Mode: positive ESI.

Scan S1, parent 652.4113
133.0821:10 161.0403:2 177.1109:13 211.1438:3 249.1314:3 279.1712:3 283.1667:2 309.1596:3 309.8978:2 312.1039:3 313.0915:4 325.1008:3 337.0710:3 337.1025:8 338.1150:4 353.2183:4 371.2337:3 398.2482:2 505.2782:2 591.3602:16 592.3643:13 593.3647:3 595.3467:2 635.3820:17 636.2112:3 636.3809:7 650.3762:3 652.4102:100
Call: Ion formula probably C28H62NO15+. Retention 2.9 min.

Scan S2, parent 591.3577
89.0581:9 123.0430:5[C7H7O2+] 133.0851:50[C6H13O3+] 169.0824:5 177.1104:27[C8H17O4+] 181.0463:8 188.0699:5 219.1190:6 221.1410:9 239.1451:5 265.1607:5 267.1786:4[C12H27O6+] 283.1687:9[C19H23O2+] 309.1957:5 319.1369:5[C14H23O8+] 327.1964:9 351.1788:5 371.2261:7[C16H35O9+] 397.2434:10[C18H37O9+] 441.2716:5[C20H41O10+] 459.2821:5[C20H43O11+] 525.2889:13[C24H45O12+ (C2H10O2 lost)] 526.2976:6 547.3234:6 549.0788:5 557.2274:5 575.2750:5 591.3597:100[C26H55O14+ (precursor)]
Call: Likely HO-PEG13-OH, OCCOCCOCCOCCOCCOCCOCCOCCOCCOCCOCCOCCOCCO (C26H54O14, [M+H]+). Likely class: Organooxygen compounds. Estimated probability 0.83. Retention 2.8 min.
Possible structures for C26H54O14 [M+H]+ (probability): HO-PEG13-OH, OCCOCCOCCOCCOCCOCCOCCOCCOCCOCCOCCOCCOCCO, p=0.83 | other, p=0.17

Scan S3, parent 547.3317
89.0591:14[C4H9O2+] 133.0846:44[C6H13O3+] 134.0861:3 175.0952:2[C8H15O4+] 176.0986:1 177.1122:23[C8H17O4+] 178.1157:4 179.1119:1 219.1299:2 221.1403:9 222.1403:1 239.1483:1 265.1617:7 266.1666:1 283.1742:6[C12H27O7+] 284.1809:1 309.1905:6[C14H29O7+] 327.1953:4 328.2076:1 353.2185:5[C16H33O8+] 371.2405:2 397.2415:3[C18H37O9+] 415.2554:3[C18H39O10+] 441.2658:1 459.2873:3 460.2836:2 503.3009:3 547.3317:100[C24H51O13+ (precursor)]
Call: [M+H]+ of C24H50O13; best candidate, uncertain: dodecaethylene glycol, OCCOCCOCCOCCOCCOCCOCCOCCOCCOCCOCCOCCO. Likely class: Organooxygen compounds. Estimated probability 0.70. Retention 2.9 min.
Possible structures for C24H50O13 [M+H]+ (probability): dodecaethylene glycol, OCCOCCOCCOCCOCCOCCOCCOCCOCCOCCOCCOCCO, p=0.70 | other, p=0.30

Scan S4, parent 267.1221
107.0510:2 141.0728:2 152.0656:3 159.0887:3 171.0810:2 187.0778:6 188.0766:5 189.0919:3 203.0685:2 204.0753:2 219.1061:4 231.1000:4[C14H15O3+ (2 H2O lost)] 234.0907:3 249.1122:100[C14H17O4+ (H2O lost)] 250.1151:10
Call: Ion formula probably C14H19O5+. This scan alone may not settle the call. Estimated probability 0.75. Retention 2.9 min.

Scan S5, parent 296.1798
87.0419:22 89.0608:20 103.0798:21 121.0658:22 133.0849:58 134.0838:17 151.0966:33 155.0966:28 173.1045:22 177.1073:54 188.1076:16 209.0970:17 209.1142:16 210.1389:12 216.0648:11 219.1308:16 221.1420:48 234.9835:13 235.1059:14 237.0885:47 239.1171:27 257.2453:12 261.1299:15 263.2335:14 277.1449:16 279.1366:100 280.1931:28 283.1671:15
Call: Small ions: 121.0658 C8H9O+, 89.0608 C4H9O2+. No formula scored well. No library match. Retention 2.8 min.

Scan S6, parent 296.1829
89.0587:100 90.0621:8 91.0553:10[C7H7+] 107.0443:9 117.0921:8[C6H13O2+] 121.0979:7 133.0851:89 135.1017:10[C6H15O3+] 146.0970:11[C10H12N+] 175.1101:10[C12H15O+] 177.0826:7 177.1107:48 178.1167:8 209.1693:10 219.1210:5 219.2067:7 221.1411:13 222.1386:10 225.0899:6 235.1251:5 239.2295:9 252.0204:7 253.0920:10 265.1635:8 277.1552:7 277.2147:6 279.1353:16 283.1681:7
Call: Ion formula probably C16H26NO4+. This scan alone may not settle the call. Estimated probability 0.73. Retention 2.9 min.

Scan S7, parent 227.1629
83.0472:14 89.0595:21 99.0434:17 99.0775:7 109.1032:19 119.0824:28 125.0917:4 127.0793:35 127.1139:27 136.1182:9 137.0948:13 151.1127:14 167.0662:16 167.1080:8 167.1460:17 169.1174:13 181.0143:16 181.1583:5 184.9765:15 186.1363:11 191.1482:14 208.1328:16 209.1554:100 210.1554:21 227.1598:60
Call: Small ions: 151.1127 C10H15O+, 89.0595 C4H9O2+. No formula scored well. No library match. Retention 2.9 min.

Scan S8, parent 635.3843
89.0532:10 101.0554:8 133.0864:78[C6H13O3+] 134.0881:12 149.0615:5 175.0936:18 177.1107:25[C8H17O4+] 213.1138:6 217.1067:5[C10H17O5+] 221.1372:21[C10H21O5+] 223.1423:6 265.1110:5 267.1865:5 277.0897:9[C11H17O8+] 279.1591:6[C16H23O4+] 309.1872:5 319.1462:5 327.2018:12[C14H31O8+] 341.0626:5 353.2127:9 365.1166:5 371.2329:8 415.2453:7 443.1815:7 591.3540:7[C26H55O14+ (C2H4O lost)] 619.3345:6 627.2911:5 635.3825:100[C28H59O15+ (precursor)]
Call: Likely HO-PEG14-OH, OCCOCCOCCOCCOCCOCCOCCOCCOCCOCCOCCOCCOCCOCCO (C28H58O15, [M+H]+). Likely class: Organooxygen compounds. Estimated probability 0.83. Retention 2.9 min.
Possible structures for C28H58O15 [M+H]+ (probability): HO-PEG14-OH, OCCOCCOCCOCCOCCOCCOCCOCCOCCOCCOCCOCCOCCOCCO, p=0.83 | other, p=0.17

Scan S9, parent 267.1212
123.0399:3 143.0869:3 157.0631:3 169.0434:3 170.0730:3 173.0600:3 175.0825:4 176.1102:2 177.0650:3 177.0875:3 186.0641:3 187.0768:8 189.0972:2 189.1314:2 190.0645:4 199.0710:2 205.0868:3 217.0795:3 217.0942:3 221.0821:2 231.1032:5 231.1390:2 232.1008:3 234.0956:2 249.1132:100[C14H17O4+ (H2O lost)] 250.1133:11 265.1501:3
Call: Ion formula probably C14H19O5+. This scan alone may not settle the call. Estimated probability 0.76. Retention 2.8 min.

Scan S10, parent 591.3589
89.0607:12[C4H9O2+] 90.0610:4 117.0908:9[C6H13O2+] 133.0845:62[C6H13O3+] 134.0882:4 165.0554:4[C9H9O3+] 175.0982:4 177.1117:50[C8H17O4+] 221.1387:22[C10H21O5+] 239.1439:8[C17H19O+] 265.1660:9[C12H25O6+] 283.1223:4 283.1728:9[C12H27O7+] 291.0831:5 303.0847:14 327.2029:13[C14H31O8+] 353.2239:4 371.2301:7 397.2498:9 398.2479:4 415.2550:5[C18H39O10+] 441.1103:6 503.3101:5 531.2340:4 547.3238:6 573.3427:5[C26H53O13+ (H2O lost)] 589.1722:4 591.3584:100[C26H55O14+ (precursor)]
Call: Likely HO-PEG13-OH, OCCOCCOCCOCCOCCOCCOCCOCCOCCOCCOCCOCCOCCO (C26H54O14, [M+H]+). Likely class: Organooxygen compounds. Estimated probability 0.85. Retention 2.8 min.
Possible structures for C26H54O14 [M+H]+ (probability): HO-PEG13-OH, OCCOCCOCCOCCOCCOCCOCCOCCOCCOCCOCCOCCOCCO, p=0.85 | other, p=0.15

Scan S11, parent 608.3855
89.0580:7 103.0381:8[C4H7O3+] 131.0692:3[C6H11O3+] 133.0865:18[C6H13O3+] 134.0883:5 147.0652:3[C6H11O4+] 159.1110:2 177.1100:16 219.1236:4[C10H19O5+] 274.1114:2[C8H20NO9+] 282.1242:2 283.1749:3[C12H27O7+] 303.0491:4 304.0535:3 309.1885:3[C14H29O7+] 317.0537:2 337.1010:3 351.1809:3 486.7286:2 548.3339:6 573.3426:3[C26H53O13+ (H2O + NH3 lost)] 591.3563:25[C26H55O14+ (NH3 lost)] 592.3710:5 605.2204:3 605.2879:3 605.3417:6 606.3212:3 608.3820:100[C26H58NO14+ (precursor)]
Call: Likely HO-PEG13-OH, OCCOCCOCCOCCOCCOCCOCCOCCOCCOCCOCCOCCOCCO (C26H54O14, [M+NH4]+). Estimated probability 0.83. Retention 2.8 min.
Possible structures for C26H54O14 [M+NH4]+ (probability): HO-PEG13-OH, OCCOCCOCCOCCOCCOCCOCCOCCOCCOCCOCCOCCOCCO, p=0.83 | other, p=0.17

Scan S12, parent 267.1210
99.0482:3 101.0580:2 127.0742:3 133.0854:3 157.0619:2 159.0805:12[C11H11O+] 161.0967:3 167.1147:3 171.0826:2 173.0916:2 187.0728:8 189.0511:4 189.0951:5 189.1314:2 190.0681:2 206.0886:3 218.0901:3 219.1021:5[C13H15O3+ (CH4O2 lost)] 221.1523:4 231.0975:6 231.1413:3 231.2080:3 234.1034:2 249.1114:100[C14H17O4+ (H2O lost)] 250.1163:20
Call: Ion formula probably C14H19O5+. This scan alone may not settle the call. Estimated probability 0.76. Retention 2.8 min.

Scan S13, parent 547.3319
87.0399:2 89.0580:12 131.0682:2 133.0859:28[C6H13O3+] 134.0916:3 175.0966:3[C8H15O4+] 177.1103:27 178.1148:2 179.1291:1 180.1256:1 221.1379:12[C10H21O5+] 239.1499:2[C10H23O6+] 263.1465:2[C12H23O6+] 265.1680:6 267.1818:2[C12H27O6+] 283.1735:7[C12H27O7+] 284.1783:2 309.1885:4[C14H29O7+] 327.2035:5[C14H31O8+] 328.1981:2 353.2189:5[C16H33O8+] 371.2305:2 397.2401:4[C18H37O9+] 459.2806:3[C20H43O11+ (C4H8O2 lost)] 460.2840:1 503.3063:5[C22H47O12+ (C2H4O lost)] 545.2259:3 547.3314:100[C24H51O13+ (precursor)]
Call: [M+H]+ of C24H50O13; best candidate, uncertain: dodecaethylene glycol, OCCOCCOCCOCCOCCOCCOCCOCCOCCOCCOCCOCCO. Likely class: Organooxygen compounds. Estimated probability 0.69. Retention 2.8 min.
Possible structures for C24H50O13 [M+H]+ (probability): dodecaethylene glycol, OCCOCCOCCOCCOCCOCCOCCOCCOCCOCCOCCOCCO, p=0.69 | other, p=0.31

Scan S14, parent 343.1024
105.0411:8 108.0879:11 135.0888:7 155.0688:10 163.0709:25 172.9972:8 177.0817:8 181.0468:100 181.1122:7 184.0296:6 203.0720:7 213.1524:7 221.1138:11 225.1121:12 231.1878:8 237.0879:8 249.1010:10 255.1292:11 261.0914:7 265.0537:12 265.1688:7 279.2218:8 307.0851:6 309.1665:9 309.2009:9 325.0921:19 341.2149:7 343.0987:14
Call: Ion formula probably C15H19O9+. This scan alone may not settle the call. Much of the strong signal is not assigned to this ion. Retention 2.9 min.

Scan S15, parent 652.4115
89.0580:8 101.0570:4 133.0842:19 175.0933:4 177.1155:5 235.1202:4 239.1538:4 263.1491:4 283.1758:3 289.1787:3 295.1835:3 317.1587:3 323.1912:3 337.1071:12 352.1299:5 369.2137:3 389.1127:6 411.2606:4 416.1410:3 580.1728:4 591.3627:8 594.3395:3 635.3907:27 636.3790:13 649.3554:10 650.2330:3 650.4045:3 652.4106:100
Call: Ion formula probably C28H62NO15+. This scan alone may not settle the call. Retention 2.9 min.

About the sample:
Organism or sample type: Homo sapiens
MS platform: maXis
Study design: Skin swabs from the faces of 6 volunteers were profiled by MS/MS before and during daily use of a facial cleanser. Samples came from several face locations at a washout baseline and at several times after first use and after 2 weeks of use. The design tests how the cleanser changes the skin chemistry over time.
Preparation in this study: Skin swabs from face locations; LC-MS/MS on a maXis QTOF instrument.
Treatment: Colgate facial cleanser
Time: day 1, 4 hours after first use
Material: facial skin swab
Data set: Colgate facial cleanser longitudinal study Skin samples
Keywords: Facial cleanser, skin, temporal
